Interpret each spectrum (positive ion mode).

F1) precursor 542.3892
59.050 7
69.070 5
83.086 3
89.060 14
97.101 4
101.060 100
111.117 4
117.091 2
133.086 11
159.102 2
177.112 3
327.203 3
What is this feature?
Likely formula C26H52O10 ([M+NH4]+, ion C26H56NO10+). Likely class: Carboxylic acids and derivatives. RT = 4.6 min.
Peaks:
  59.050: C3H7O+
  69.070: C5H9+
  89.060: C4H9O2+
  101.060: C5H9O2+
  111.117: C8H15+
  133.086: C6H13O3+
Candidates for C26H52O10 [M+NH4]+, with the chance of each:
  CC(=O)OCC(C)OCC(C)OCC(C)OCC(C)OCC(C)OCC(C)OCC(C)OCC(C)O (in silico) 0.15
  CC(=O)OCCCOCCCOCCCOCCCOCCCOCCCOCCCOCCCO 0.09
  CC(=O)OC(C)COC(C)COC(C)COC(C)COC(C)COC(C)COC(C)COC(C)CO (in silico) 0.03
  not listed 0.73

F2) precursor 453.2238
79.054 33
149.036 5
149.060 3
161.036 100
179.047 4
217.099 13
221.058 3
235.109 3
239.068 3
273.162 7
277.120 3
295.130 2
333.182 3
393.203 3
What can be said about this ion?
Tentative formulas, best first: C20H38O9P+ (score 0.28, explains 100%). By mass alone: 79.054 C6H7+. RT = 4.6 min

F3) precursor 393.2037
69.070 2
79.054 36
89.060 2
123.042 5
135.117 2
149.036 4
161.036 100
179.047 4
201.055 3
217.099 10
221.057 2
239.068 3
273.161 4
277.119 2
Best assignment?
Tentative composition C20H34KO5+. Another ion of the same compound would help confirm this. RT = 4.6 min.
Peaks:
  79.054: C6H7+
  149.036: C7H10KO+
  161.036: C8H10KO+
  179.047: C8H12KO2+
  217.099: C12H18KO+

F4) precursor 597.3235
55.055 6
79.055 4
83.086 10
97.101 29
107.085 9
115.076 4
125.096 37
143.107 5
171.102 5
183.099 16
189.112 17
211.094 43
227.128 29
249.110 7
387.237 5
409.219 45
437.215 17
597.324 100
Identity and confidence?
Tentative composition C29H50NaO11+. RT = 4.6 min.
Peaks:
  55.055: C4H7+
  79.055: C6H7+
  83.086: C6H11+
  97.101: C7H13+
  107.085: C8H11+
  115.076: C6H11O2+
  125.096: C8H13O+
  143.107: C8H15O2+
  171.102: C9H15O3+
  183.099: C8H16NaO3+
  189.112: C9H17O4+
  211.094: C9H16NaO4+
  227.128: C12H19O4+
  249.110: C12H18NaO4+
  387.237: C20H35O7+
  409.219: C20H34NaO7+
  437.215: C21H34NaO8+
  597.324: precursor

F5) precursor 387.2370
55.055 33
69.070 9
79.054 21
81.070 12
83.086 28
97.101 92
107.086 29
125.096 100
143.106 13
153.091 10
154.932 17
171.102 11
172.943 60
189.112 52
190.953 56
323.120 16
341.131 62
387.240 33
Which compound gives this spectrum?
Composition C20H35O7+; not identified further. This scan alone may not settle the call. RT = 4.6 min.
Peaks:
  55.055: C4H7+
  69.070: C5H9+
  79.054: C6H7+
  81.070: C6H9+
  83.086: C6H11+
  97.101: C7H13+
  107.086: C8H11+
  125.096: C8H13O+
  143.106: C8H15O2+
  153.091: C9H13O2+
  171.102: C9H15O3+
  189.112: C9H17O4+
  387.240: precursor

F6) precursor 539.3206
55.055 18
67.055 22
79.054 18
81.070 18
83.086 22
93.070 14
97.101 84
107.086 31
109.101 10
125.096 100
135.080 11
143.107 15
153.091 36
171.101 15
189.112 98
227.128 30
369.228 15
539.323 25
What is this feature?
Tentative composition C29H47O9+. Another ion of the same compound would help confirm this. RT = 4.7 min.
Peaks:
  55.055: C4H7+
  67.055: C5H7+
  79.054: C6H7+
  81.070: C6H9+
  83.086: C6H11+
  93.070: C7H9+
  97.101: C7H13+
  107.086: C8H11+
  109.101: C8H13+
  125.096: C8H13O+
  135.080: C9H11O+
  143.107: C8H15O2+
  153.091: C9H13O2+
  171.101: C9H15O3+
  189.112: C9H17O4+
  227.128: C12H19O4+
  369.228: C20H33O6+
  539.323: precursor

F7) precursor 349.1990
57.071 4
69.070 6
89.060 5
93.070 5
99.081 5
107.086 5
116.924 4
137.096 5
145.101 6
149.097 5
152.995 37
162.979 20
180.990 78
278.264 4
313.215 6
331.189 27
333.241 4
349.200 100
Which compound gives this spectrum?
Likely formula C18H30O5 ([M+Na]+, ion C18H30NaO5+). RT = 4.7 min

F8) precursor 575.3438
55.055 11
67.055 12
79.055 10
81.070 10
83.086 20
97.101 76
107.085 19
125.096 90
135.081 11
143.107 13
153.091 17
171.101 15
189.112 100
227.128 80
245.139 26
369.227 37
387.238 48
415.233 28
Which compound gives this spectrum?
Tentative composition C29H51O11+. RT = 4.7 min.
Peaks:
  55.055: C4H7+
  67.055: C5H7+
  79.055: C6H7+
  81.070: C6H9+
  83.086: C6H11+
  97.101: C7H13+
  107.085: C8H11+
  125.096: C8H13O+
  135.081: C9H11O+
  143.107: C8H15O2+
  153.091: C9H13O2+
  171.101: C9H15O3+
  189.112: C9H17O4+
  227.128: C12H19O4+
  245.139: C12H21O5+
  369.227: C20H33O6+
  387.238: C20H35O7+
  415.233: C21H35O8+

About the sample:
Organism or sample type: Homo sapiens
MS platform: Q Exactive
Time: day 2
Clinical group: Staphylococcus aureus device infection
Extract: ethanol-water (1:1)
Material: skin swab
Method: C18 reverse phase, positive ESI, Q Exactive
Treatment: bacteriophage therapy with antibiotics
Study: Bacteriophage
